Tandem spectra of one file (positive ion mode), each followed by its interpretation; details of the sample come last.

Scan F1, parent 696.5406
81.0695,12 C6H9+
94.0639,10 C6H8N+
109.1024,9
251.2551,9
262.2531,100 C18H32N+
263.2556,13
281.2637,10
516.4838,12
534.4884,11 C34H64NO3+ (C6H10O5 lost)
696.5449,27 C40H74NO8+ precursor
Assignment: Probably HexCer 34:3;O2, C40H73NO8, as [M+H]+. It comes off at 26.1 min.

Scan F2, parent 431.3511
57.0699,34 C4H9+
85.1013,18 C6H13+
137.0591,25 C8H9O2+
149.0597,15 C9H9O2+
151.0738,34
165.0544,15 C9H9O3+
167.0690,100 C9H11O3+
168.0729,21
189.0903,14 C12H13O2+
431.3528,44 C28H47O3+ precursor
Assignment: Best ion formula, uncertain: C28H47O3+. It comes off at 26.0 min.
Structure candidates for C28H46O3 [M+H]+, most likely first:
- CC(=CCC1=C(O)C(C)=C(C)C(=O)C1=O)CCCC(C)CCCC(C)CCCC(C)C 0.09
- CC1=C(C)C2=C(CCC(C)(CCCC(C)CCCC(C)CCCC(C)C)O2)C(=O)C1=O 0.07
- COC1=C(CC=C(C)CCCC(C)CCCC(C)CCCC(C)C)C(=O)C(C)=CC1=O 0.04
- Cc1c(O)cc2c(c1C)OC(C)(CCCC(C)CCCC(C)CCCC(C)C)CC2=O 0.03
- not listed 0.77

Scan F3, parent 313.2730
57.0340,60 C3H5O+
57.0697,100 C4H9+
71.0858,59 C5H11+
81.0685,30
83.0870,17
85.1014,32 C6H13+
95.0845,37 C7H11+
109.1002,20 C8H13+
124.1203,21
313.2735,74 C19H37O3+ precursor
Assignment: Probably MG 16:0, C19H38O4, as [M+H-H2O]+. It comes off at 26.0 min.

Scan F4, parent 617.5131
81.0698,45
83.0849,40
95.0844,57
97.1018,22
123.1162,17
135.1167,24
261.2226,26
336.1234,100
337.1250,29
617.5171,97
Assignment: Fragments with one fitting formula: 135.1167 C10H15+, 123.1162 C9H15+, 83.0849 C6H11+, 81.0698 C6H9+. It comes off at 25.9 min.

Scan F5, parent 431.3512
57.0698,25 C4H9+
71.0847,20 C5H11+
151.0757,41 C9H11O2+
165.0519,18
165.0913,19 C10H13O2+
167.0701,100 C9H11O3+
175.0746,14 C11H11O2+
193.0854,21 C11H13O3+
207.0976,15
431.3498,76 C28H47O3+ precursor
Assignment: Best ion formula, uncertain: C28H47O3+. It comes off at 25.9 min.

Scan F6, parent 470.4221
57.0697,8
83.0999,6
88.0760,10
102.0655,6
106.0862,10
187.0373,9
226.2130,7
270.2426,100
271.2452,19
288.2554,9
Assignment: Fragments with one fitting formula: 106.0862 C4H12NO2+, 102.0655 C3H8N3O+, 88.0760 C4H10NO+, 57.0697 C4H9+. It comes off at 26.0 min.

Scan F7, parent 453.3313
45.0353,11
83.0591,11
89.0587,12
156.1392,12
187.0354,100 C9H8NaO3+
219.1397,13
239.1484,20
239.1812,13
240.1494,15 C17H20O+•
453.3309,73 C28H46NaO3+ precursor
Assignment: Best ion formula, uncertain: C28H46NaO3+. This ion alone may not settle the call. It comes off at 26.0 min.

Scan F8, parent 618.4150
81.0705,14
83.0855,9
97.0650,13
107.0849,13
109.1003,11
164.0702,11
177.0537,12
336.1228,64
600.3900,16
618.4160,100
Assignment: Fragments with one fitting formula: 109.1003 C8H13+, 107.0849 C8H11+, 97.0650 C6H9O+, 83.0855 C6H11+. It comes off at 26.1 min.

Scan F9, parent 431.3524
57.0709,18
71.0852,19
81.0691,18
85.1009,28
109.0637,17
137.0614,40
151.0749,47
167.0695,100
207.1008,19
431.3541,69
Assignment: Fragments with one fitting formula: 85.1009 C6H13+, 81.0691 C6H9+, 71.0852 C5H11+. It comes off at 25.9 min.

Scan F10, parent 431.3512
57.0702,38 C4H9+
95.0861,14 C7H11+
109.1001,14 C8H13+
137.0597,32 C8H9O2+
151.0755,45 C9H11O2+
165.0546,22 C9H9O3+
165.0912,16 C10H13O2+
167.0697,100 C9H11O3+
207.1028,19
431.3533,41 C28H47O3+ precursor
Assignment: Best ion formula, uncertain: C28H47O3+. A better scan would help confirm this. It comes off at 25.9 min.

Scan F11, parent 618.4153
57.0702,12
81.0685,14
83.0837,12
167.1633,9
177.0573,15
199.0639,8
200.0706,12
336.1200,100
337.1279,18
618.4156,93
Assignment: Fragments with one fitting formula: 57.0702 C4H9+. It comes off at 26.1 min.

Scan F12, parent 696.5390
94.0639,7 C6H8N+
245.2286,5
250.2509,11
262.2523,100 C18H32N+
263.2567,15
280.2626,8 C18H34NO+
516.4778,6 C34H62NO2+ (C6H12O6 lost)
518.4916,7 C34H64NO2+ (C6H10O6 lost)
534.4883,6 C34H64NO3+ (C6H10O5 lost)
696.5403,27 C40H74NO8+ precursor
Assignment: Ion C40H74NO8+, likely [M+H]+ of C40H73NO8; structure open. A better scan would help confirm this. It comes off at 26.1 min.

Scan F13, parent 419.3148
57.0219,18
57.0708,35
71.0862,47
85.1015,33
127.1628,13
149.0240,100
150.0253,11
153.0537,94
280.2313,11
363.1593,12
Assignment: The ion is C26H43O4+. A better scan would help confirm this. It comes off at 26.1 min.

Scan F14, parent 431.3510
57.0697,19 C4H9+
71.0852,25 C5H11+
95.0843,17
137.0590,42 C8H9O2+
151.0751,25 C9H11O2+
165.0544,11 C9H9O3+
167.0703,100 C9H11O3+
188.0816,12
189.0880,13
431.3535,60 C28H47O3+ precursor
Assignment: Best ion formula, uncertain: C28H47O3+. It comes off at 26.0 min.
Structure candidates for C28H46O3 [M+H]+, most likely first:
- CC(=CCC1=C(O)C(C)=C(C)C(=O)C1=O)CCCC(C)CCCC(C)CCCC(C)C 0.09
- CC1=C(C)C2=C(CCC(C)(CCCC(C)CCCC(C)CCCC(C)C)O2)C(=O)C1=O 0.07
- COC1=C(CC=C(C)CCCC(C)CCCC(C)CCCC(C)C)C(=O)C(C)=CC1=O 0.04
- Cc1c(O)cc2c(c1C)OC(C)(CCCC(C)CCCC(C)CCCC(C)C)CC2=O 0.03
- not listed 0.77

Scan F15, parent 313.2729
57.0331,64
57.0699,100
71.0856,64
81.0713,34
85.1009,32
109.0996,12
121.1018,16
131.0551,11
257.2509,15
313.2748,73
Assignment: Formula candidates: C19H37O3+, score 0.36. Fragments with one fitting formula: 85.1009 C6H13+, 71.0856 C5H11+, 57.0699 C4H9+, 57.0331 C3H5O+. It comes off at 26.0 min.

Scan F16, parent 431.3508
57.0697,21 C4H9+
71.0861,15 C5H11+
85.1017,12 C6H13+
137.0596,29 C8H9O2+
151.0759,28 C9H11O2+
165.0540,21 C9H9O3+
165.0898,13 C10H13O2+
167.0698,100 C9H11O3+
193.0862,14 C11H13O3+
431.3512,50 C28H47O3+ precursor
Assignment: Ion C28H47O3+, likely [M+H]+ of C28H46O3; structure open. It comes off at 26.1 min.
Structure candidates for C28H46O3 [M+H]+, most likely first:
- CC(=CCC1=C(O)C(C)=C(C)C(=O)C1=O)CCCC(C)CCCC(C)CCCC(C)C 0.25
- CC1=C(C)C2=C(CCC(C)(CCCC(C)CCCC(C)CCCC(C)C)O2)C(=O)C1=O 0.19
- 2-hexadecyl-2,7,8-trimethyl-3,4-dihydrochromene-5,6-dione, CCCCCCCCCCCCCCCCC1(C)CCC2=C(O1)C(C)=C(C)C(=O)C2=O 0.03
- not listed 0.53

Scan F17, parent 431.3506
57.0703,19 C4H9+
85.1003,18 C6H13+
137.0594,27 C8H9O2+
151.0747,46 C9H11O2+
167.0692,100 C9H11O3+
175.0742,16 C11H11O2+
179.0690,13 C10H11O3+
193.0873,14
207.1010,17 C12H15O3+
431.3518,62 C28H47O3+ precursor
Assignment: Best ion formula, uncertain: C28H47O3+. It comes off at 26.1 min.
Structure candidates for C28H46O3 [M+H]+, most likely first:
- CC(=CCC1=C(O)C(C)=C(C)C(=O)C1=O)CCCC(C)CCCC(C)CCCC(C)C 0.09
- CC1=C(C)C2=C(CCC(C)(CCCC(C)CCCC(C)CCCC(C)C)O2)C(=O)C1=O 0.07
- COC1=C(CC=C(C)CCCC(C)CCCC(C)CCCC(C)C)C(=O)C(C)=CC1=O 0.04
- Cc1c(O)cc2c(c1C)OC(C)(CCCC(C)CCCC(C)CCCC(C)C)CC2=O 0.03
- not listed 0.77

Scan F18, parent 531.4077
57.0699,16 C4H9+
71.0865,13
73.0292,46 C3H5O2+
77.0051,10 C2H5OS+
85.1027,16
97.1000,16 C7H13+
104.9996,100 C3H5O2S+
273.1871,20 C15H29O2S+
345.2050,11
531.4058,29 C30H59O5S+ precursor
Assignment: Ion C30H59O5S+, likely [M+H]+ of C30H58O5S; structure open. A better scan would help confirm this. It comes off at 25.9 min.
Structure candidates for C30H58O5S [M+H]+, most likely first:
- Didodecyl 3,3'-sulphinylbispropionate, CCCCCCCCCCCCOC(=O)CC[S+]([O-])CCC(=O)OCCCCCCCCCCCC 0.16
- CCCCCCCCCCCCOC(=O)CCSCC(O)C(=O)OCCCCCCCCCCCC 0.03
- not listed 0.81

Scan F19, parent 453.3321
57.0709,17
61.0089,20
89.0593,28
95.0847,13 C7H11+
99.0619,12
187.0355,100 C9H8NaO3+
239.1483,15
239.2390,25
437.3152,12
453.3313,79 C28H46NaO3+ precursor
Assignment: Best ion formula, uncertain: C28H46NaO3+. This ion alone may not settle the call. It comes off at 26.0 min.

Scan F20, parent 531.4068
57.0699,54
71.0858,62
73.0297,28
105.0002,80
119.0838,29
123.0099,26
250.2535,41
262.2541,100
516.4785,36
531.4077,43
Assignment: Best ion formula, uncertain: C30H59O5S+. It comes off at 26.1 min.

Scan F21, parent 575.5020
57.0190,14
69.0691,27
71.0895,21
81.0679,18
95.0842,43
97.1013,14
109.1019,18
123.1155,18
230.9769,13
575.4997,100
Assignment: Best ion formula, uncertain: C37H67O4+. It comes off at 26.0 min.

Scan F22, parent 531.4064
57.0699,15 C4H9+
69.0703,10 C5H9+
71.0859,27 C5H11+
73.0287,25 C3H5O2+
105.0003,100 C3H5O2S+
123.0121,15
169.1930,16
273.1894,15
345.2141,21
531.4041,17 C30H59O5S+ precursor
Assignment: [M+H]+ of C30H58O5S; a weak lead is CCCCCCCCCCCCOC(=O)CCSCCC(=O)OCCCCCCC(O)CCCCC or something close to it. A better scan would help confirm this. It comes off at 25.9 min.
Structure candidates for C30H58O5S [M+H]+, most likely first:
- Didodecyl 3,3'-sulphinylbispropionate, CCCCCCCCCCCCOC(=O)CC[S+]([O-])CCC(=O)OCCCCCCCCCCCC 0.19
- CCCCCCCCCCCCOC(=O)CCSCCC(=O)OCCCCCCC(O)CCCCC 0.15
- CCCCCCCCCCCCOC(=O)CCSCC(O)C(=O)OCCCCCCCCCCCC 0.05
- not listed 0.61

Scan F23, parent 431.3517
57.0699,18 C4H9+
71.0859,24 C5H11+
93.0682,16
95.0844,17 C7H11+
137.0598,25 C8H9O2+
151.0754,15 C9H11O2+
167.0702,100 C9H11O3+
207.1004,17 C12H15O3+
221.1131,15
431.3511,38 C28H47O3+ precursor
Assignment: Best ion formula, uncertain: C28H47O3+. It comes off at 25.9 min.
Structure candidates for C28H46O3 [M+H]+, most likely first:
- CC(=CCC1=C(O)C(C)=C(C)C(=O)C1=O)CCCC(C)CCCC(C)CCCC(C)C 0.09
- CC1=C(C)C2=C(CCC(C)(CCCC(C)CCCC(C)CCCC(C)C)O2)C(=O)C1=O 0.07
- COC1=C(CC=C(C)CCCC(C)CCCC(C)CCCC(C)C)C(=O)C(C)=CC1=O 0.04
- Cc1c(O)cc2c(c1C)OC(C)(CCCC(C)CCCC(C)CCCC(C)C)CC2=O 0.03
- not listed 0.77

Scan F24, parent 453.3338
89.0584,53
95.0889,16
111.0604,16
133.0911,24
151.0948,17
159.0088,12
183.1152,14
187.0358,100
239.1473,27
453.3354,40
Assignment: The ion is C28H46NaO3+. This ion alone may not settle the call. It comes off at 25.9 min.

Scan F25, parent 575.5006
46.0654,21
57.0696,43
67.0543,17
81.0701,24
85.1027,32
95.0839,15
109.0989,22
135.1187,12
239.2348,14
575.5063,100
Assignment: Fragments with one fitting formula: 81.0701 C6H9+, 67.0543 C5H7+, 57.0696 C4H9+, 46.0654 C2H8N+. It comes off at 26.0 min.

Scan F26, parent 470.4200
70.0651,4
71.0852,5 C5H11+
106.0844,10
107.0490,4
187.0340,4
227.1985,12
227.2205,5
270.2416,100 C16H32NO2+
271.2473,14
288.2544,6
Assignment: The ion is C28H56NO4+. A better scan would help confirm this. It comes off at 26.0 min.
Structure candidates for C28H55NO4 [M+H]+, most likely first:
- 2-[dodecanoyl(2-hydroxyethyl)amino]ethyl dodecanoate, CCCCCCCCCCCC(=O)OCCN(CCO)C(=O)CCCCCCCCCCC 0.12
- not listed 0.88

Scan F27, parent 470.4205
71.0858,5 C5H11+
88.0729,5
89.0609,8
187.0353,8
226.2178,6
227.1988,14
270.2424,100 C16H32NO2+
271.2465,21
288.2513,16 C16H34NO3+ (C12H22O lost)
342.1733,5
Assignment: The ion is C28H56NO4+. A better scan would help confirm this. It comes off at 26.0 min.
Structure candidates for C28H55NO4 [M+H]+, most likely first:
- 2-[dodecanoyl(2-hydroxyethyl)amino]ethyl dodecanoate, CCCCCCCCCCCC(=O)OCCN(CCO)C(=O)CCCCCCCCCCC 0.12
- not listed 0.88

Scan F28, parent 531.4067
57.0691,31 C4H9+
71.0849,25 C5H11+
73.0292,19 C3H5O2+
97.1003,14 C7H13+
104.9997,100 C3H5O2S+
111.1175,12 C8H15+
123.0103,29 C3H7O3S+
291.2001,23
345.2106,13
531.4066,20 C30H59O5S+ precursor
Assignment: [M+H]+ of C30H58O5S; probably CCCCCCCCCCCCOC(=O)CCSCCC(=O)OCCCCCCC(O)CCCCC or a near isomer. It comes off at 25.9 min.
Structure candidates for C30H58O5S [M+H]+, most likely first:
- CCCCCCCCCCCCOC(=O)CCSCCC(=O)OCCCCCCC(O)CCCCC 0.20
- Didodecyl 3,3'-sulphinylbispropionate, CCCCCCCCCCCCOC(=O)CC[S+]([O-])CCC(=O)OCCCCCCCCCCCC 0.18
- not listed 0.62

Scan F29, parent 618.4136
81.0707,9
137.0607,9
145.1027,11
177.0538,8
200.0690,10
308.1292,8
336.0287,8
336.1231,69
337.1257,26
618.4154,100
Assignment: No confident match or formula. It comes off at 26.1 min.

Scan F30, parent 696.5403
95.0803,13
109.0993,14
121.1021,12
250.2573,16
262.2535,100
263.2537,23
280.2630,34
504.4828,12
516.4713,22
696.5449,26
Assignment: Ion C40H74NO8+, likely [M+H]+ of C40H73NO8; structure open. It comes off at 26.0 min.

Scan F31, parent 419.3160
57.0693,17 C4H9+
71.0858,86 C5H11+
81.0724,15
85.1019,37 C6H13+
111.0471,15
121.0367,24
149.0230,69 C8H5O3+
150.0513,15
153.0548,100 C8H9O3+
172.9962,14
Assignment: Ion C26H43O4+, likely [M+H]+ of C26H42O4; structure open. It comes off at 26.0 min.
Structure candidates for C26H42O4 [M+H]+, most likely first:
- Maxacalcitol, C=C1C(=CC=C2CCCC3(C)C2CCC3C(C)OCCC(C)(C)O)CC(O)CC1O 0.13
- Diisononyl phthalate, CC(C)CCCCCCOC(=O)c1ccccc1C(=O)OCCCCCCC(C)C 0.05
- CCCC(C)(C)CCCOC(=O)c1ccccc1C(=O)OCCCC(C)CC(C)C 0.05
- not listed 0.77

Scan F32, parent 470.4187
88.0763,13 C4H10NO+
89.0607,4
106.0849,8
116.0502,4
226.2141,6
227.1979,6
270.2419,100 C16H32NO2+
288.2545,11
288.3018,5
386.2370,4
Assignment: The ion is C28H56NO4+. A better scan would help confirm this. It comes off at 26.0 min.
Structure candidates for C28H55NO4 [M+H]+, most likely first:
- 2-[dodecanoyl(2-hydroxyethyl)amino]ethyl dodecanoate, CCCCCCCCCCCC(=O)OCCN(CCO)C(=O)CCCCCCCCCCC 0.15
- not listed 0.85

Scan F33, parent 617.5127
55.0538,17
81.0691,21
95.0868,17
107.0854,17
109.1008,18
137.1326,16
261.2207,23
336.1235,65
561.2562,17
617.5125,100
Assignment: Best ion formula, uncertain: C39H69O5+. It comes off at 25.8 min.

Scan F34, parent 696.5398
95.0836,9
250.2528,22 C17H32N+
262.2531,100 C18H32N+
263.2560,28
264.2676,9 C18H34N+
280.2639,15 C18H34NO+
516.4778,13 C34H62NO2+ (C6H12O6 lost)
518.4904,9 C34H64NO2+ (C6H10O6 lost)
534.4866,8 C34H64NO3+ (C6H10O5 lost)
696.5409,38 C40H74NO8+ precursor
Assignment: The ion is C40H74NO8+. Class: Sphingolipids. It comes off at 26.1 min.

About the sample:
Source: Nepenthes x ventrata
Instrument: Bruker Daltonics maXis series
Material: pitcher tissue
Extract: polar (methanol buffer)
Method: concentrated injection, positive mode
Time: 72 h
Treatment: fed Drosophila melanogaster
Study: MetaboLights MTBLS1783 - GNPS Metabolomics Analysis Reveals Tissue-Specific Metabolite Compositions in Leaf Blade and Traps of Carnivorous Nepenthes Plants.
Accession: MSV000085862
